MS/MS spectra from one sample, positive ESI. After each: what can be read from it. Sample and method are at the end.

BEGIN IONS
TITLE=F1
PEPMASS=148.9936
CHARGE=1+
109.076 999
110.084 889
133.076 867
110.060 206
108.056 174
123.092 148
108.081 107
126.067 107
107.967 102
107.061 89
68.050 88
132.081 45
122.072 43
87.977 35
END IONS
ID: No confident match or formula. It comes off at 7.6 min.

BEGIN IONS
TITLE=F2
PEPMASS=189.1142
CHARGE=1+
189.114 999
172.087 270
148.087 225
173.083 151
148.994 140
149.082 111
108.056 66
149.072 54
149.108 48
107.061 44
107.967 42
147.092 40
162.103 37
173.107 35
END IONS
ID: Ion formula probably C10H13N4+. A better scan would help confirm this. It comes off at 7.7 min.
Peak assignments: 189.114 C10H13N4+ (precursor); 173.083 C9H9N4+ (CH4 lost); 172.087 C10H10N3+ (NH3 lost); 162.103 C9H12N3+ (HCN lost); 149.108 C9H13N2+ (CN2 lost); 149.082 C7H9N4+ (C3H4 lost); 148.087 C8H10N3+ (C2H3N lost); 147.092 C9H11N2+ (CH2N2 lost); 108.056 C5H6N3+ (C5H7N lost); 107.061 C6H7N2+ (C4H6N2 lost)

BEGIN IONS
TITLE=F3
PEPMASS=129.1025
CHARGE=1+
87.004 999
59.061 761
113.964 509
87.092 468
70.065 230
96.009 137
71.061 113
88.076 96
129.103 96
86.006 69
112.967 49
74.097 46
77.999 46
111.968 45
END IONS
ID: Likely formula C6H12N2O ([M+H]+, ion C6H13N2O+). Some main peaks are unassigned, so the spectrum may be mixed. It comes off at 7.7 min.

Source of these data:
Organism or sample type: Mus musculus
Instrument: Q Exactive
Time: 10 weeks
Material: blood plasma
Data set: 2018 Mouse intermittent hypoxia (IH) - Blood plasma
